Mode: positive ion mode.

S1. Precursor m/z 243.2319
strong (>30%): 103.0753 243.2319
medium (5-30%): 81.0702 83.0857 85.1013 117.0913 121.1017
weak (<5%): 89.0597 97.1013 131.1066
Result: Likely Methyl tetradecanoate, CCCCCCCCCCCCCC(=O)OC or a close isomer (C15H30O2, [M+H]+). Likely class: Fatty Acyls. Estimated probability 0.71. Retention 0.2 min.
Structure candidates for C15H30O2 [M+H]+, most likely first: Methyl tetradecanoate, CCCCCCCCCCCCCC(=O)OC (0.71); other (0.29)

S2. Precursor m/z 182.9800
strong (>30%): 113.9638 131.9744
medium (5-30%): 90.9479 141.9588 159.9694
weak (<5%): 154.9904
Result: Reads as inorganic or metal-containing ion. Estimated probability 0.80. Retention 5.5 min.

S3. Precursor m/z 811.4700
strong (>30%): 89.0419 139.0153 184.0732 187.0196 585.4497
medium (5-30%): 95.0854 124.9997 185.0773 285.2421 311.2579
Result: Small ions: 95.0854 C7H11+. No confident formula. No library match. Retention 5.5 min.

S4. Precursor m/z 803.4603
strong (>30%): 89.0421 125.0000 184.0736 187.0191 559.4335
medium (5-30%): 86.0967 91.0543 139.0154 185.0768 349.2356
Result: Small ions: 91.0543 C7H7+, 86.0967 C5H12N+. No confident formula. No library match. Retention 5.6 min.

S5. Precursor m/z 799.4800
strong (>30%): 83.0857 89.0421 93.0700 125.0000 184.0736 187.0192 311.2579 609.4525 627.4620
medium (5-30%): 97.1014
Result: Small ions: 97.1014 C7H13+, 93.0700 C7H9+, 83.0857 C6H11+. No confident formula. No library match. Retention 5.6 min.

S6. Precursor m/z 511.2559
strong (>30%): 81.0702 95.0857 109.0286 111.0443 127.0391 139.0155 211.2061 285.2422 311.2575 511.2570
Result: Tentatively the lipid SQMG 14:0 (C23H44O11S, [M+H-H2O]+). A better scan would help confirm this. Estimated probability 0.61. Retention 5.6 min.

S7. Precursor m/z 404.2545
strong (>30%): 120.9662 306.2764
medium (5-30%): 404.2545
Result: Precursor loses H3PO4 to 306.2764. Tentatively the lipid SPBP 18:0;O2 (C18H40NO5P, [M+Na]+). Estimated probability 0.59. Retention 5.6 min.

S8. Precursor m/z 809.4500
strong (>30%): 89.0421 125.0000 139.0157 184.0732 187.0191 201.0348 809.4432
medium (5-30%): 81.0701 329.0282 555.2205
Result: Small ions: 81.0701 C6H9+. No confident formula. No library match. Retention 5.6 min.

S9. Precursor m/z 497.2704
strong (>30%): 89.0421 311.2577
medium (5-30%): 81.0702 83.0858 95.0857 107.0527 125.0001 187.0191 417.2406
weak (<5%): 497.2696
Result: Small ions: 95.0857 C7H11+, 83.0858 C6H11+, 81.0702 C6H9+. Candidate ion formulas, none certain: C28H42NaO4S+ 0.09. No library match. Retention 5.7 min.

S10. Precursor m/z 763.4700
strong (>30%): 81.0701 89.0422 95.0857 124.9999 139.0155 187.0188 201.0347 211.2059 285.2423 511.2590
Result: Small ions: 95.0857 C7H11+, 81.0701 C6H9+. No confident formula. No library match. Retention 5.7 min.

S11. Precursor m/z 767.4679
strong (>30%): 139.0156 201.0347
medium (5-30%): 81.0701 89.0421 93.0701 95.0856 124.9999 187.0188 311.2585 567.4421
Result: Small ions: 95.0856 C7H11+, 93.0701 C7H9+, 81.0701 C6H9+. No confident formula. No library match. Retention 5.7 min.

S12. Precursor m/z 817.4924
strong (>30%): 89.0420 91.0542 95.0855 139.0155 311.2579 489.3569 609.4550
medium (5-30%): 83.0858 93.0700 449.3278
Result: Small ions: 95.0855 C7H11+, 93.0700 C7H9+, 91.0542 C7H7+, 83.0858 C6H11+. No confident formula. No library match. Retention 5.7 min.

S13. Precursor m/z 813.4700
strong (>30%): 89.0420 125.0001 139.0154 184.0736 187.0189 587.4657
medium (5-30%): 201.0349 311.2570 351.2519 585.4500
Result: No confident formula. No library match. Retention 5.7 min.

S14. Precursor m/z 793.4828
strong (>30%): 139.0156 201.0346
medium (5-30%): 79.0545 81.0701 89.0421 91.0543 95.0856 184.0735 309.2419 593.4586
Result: Small ions: 95.0856 C7H11+, 91.0543 C7H7+, 81.0701 C6H9+, 79.0545 C6H7+. No confident formula. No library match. Retention 5.7 min.

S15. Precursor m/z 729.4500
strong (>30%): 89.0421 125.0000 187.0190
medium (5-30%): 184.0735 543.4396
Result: Best ion formula, uncertain: C42H66O8P+. Another ion of the same compound would help confirm this. Retention 5.8 min.

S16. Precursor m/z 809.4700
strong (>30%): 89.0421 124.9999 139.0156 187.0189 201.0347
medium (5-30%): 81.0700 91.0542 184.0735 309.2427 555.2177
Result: Small ions: 91.0542 C7H7+, 81.0700 C6H9+. No confident formula. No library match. Retention 5.8 min.

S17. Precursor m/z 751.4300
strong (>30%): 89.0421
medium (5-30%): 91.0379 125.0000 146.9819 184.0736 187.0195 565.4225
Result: Best ion formula, uncertain: C42H65NaO8P+. Another ion of the same compound would help confirm this. Some main peaks are unassigned, so the spectrum may be mixed. Retention 5.8 min.

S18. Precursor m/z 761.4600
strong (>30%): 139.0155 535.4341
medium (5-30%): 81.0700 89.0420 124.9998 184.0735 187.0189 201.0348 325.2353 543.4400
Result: Small ions: 81.0700 C6H9+. No confident formula. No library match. Retention 5.9 min.

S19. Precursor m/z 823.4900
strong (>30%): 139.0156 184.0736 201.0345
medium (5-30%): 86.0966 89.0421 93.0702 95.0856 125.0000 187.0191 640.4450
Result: Small ions: 95.0856 C7H11+, 93.0702 C7H9+, 86.0966 C5H12N+. No confident formula. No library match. Retention 5.9 min.

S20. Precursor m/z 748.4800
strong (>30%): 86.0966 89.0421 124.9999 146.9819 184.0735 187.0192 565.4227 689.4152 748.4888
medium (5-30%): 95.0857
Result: Small ions: 95.0857 C7H11+, 86.0966 C5H12N+. No confident formula. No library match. Retention 5.9 min.

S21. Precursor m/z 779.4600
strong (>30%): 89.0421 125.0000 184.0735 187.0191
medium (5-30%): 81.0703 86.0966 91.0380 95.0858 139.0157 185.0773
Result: Small ions: 95.0858 C7H11+, 86.0966 C5H12N+, 81.0703 C6H9+. No confident formula. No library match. Retention 5.9 min.

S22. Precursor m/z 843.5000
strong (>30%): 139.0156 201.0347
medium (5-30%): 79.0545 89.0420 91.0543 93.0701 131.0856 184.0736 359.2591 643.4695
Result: Small ions: 131.0856 C10H11+, 93.0701 C7H9+, 91.0543 C7H7+, 79.0545 C6H7+. No confident formula. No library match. Retention 5.9 min.

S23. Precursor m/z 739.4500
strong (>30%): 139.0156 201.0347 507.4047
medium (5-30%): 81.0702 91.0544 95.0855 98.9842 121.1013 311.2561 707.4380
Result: Small ions: 121.1013 C9H13+, 95.0855 C7H11+, 91.0544 C7H7+, 81.0702 C6H9+. No confident formula. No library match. Retention 6.0 min.

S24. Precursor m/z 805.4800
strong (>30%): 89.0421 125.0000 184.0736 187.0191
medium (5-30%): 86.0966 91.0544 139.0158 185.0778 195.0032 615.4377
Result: Small ions: 91.0544 C7H7+, 86.0966 C5H12N+. No confident formula. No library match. Retention 6.0 min.

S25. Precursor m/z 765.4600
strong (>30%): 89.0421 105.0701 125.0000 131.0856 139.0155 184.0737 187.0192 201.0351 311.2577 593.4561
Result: Small ions: 131.0856 C10H11+, 105.0701 C8H9+. No confident formula. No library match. Retention 6.0 min.

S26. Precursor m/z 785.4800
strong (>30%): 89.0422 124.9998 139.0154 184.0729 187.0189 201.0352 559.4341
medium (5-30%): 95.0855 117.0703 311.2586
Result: Small ions: 117.0703 C9H9+, 95.0855 C7H11+. No confident formula. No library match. Retention 6.0 min.

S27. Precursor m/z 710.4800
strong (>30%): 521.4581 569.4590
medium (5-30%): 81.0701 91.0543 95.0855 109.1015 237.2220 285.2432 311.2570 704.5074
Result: Precursor loses C2H8NO4P to 569.4590. Small ions: 109.1015 C8H13+, 95.0855 C7H11+, 91.0543 C7H7+, 81.0701 C6H9+. No confident formula. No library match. Retention 6.0 min.

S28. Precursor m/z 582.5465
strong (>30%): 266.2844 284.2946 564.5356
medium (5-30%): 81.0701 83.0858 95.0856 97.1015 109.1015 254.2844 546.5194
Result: Precursor loses H2O to 564.5356. Tentatively the lipid Cer 36:1;O3 (C36H71NO4, [M+H]+). Estimated probability 0.53. Retention 6.3 min.

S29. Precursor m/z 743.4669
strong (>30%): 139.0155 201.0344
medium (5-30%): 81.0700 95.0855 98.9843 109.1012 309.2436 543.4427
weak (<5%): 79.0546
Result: Small ions: 109.1012 C8H13+, 95.0855 C7H11+, 81.0700 C6H9+. No confident formula. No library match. Retention 6.4 min.

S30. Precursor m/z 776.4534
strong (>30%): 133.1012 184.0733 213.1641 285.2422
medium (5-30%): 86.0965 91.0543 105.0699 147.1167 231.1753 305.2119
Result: Small ions: 147.1167 C11H15+, 133.1012 C10H13+, 105.0699 C8H9+, 91.0543 C7H7+, 86.0965 C5H12N+. No confident formula. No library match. Retention 6.5 min.

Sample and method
Acquired on: Q-Exactive
Study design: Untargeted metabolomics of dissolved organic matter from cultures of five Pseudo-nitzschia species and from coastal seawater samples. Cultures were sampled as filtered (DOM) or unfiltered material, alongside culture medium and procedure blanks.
Run type: blank
Title: Pseudonitzschia Metabolomes
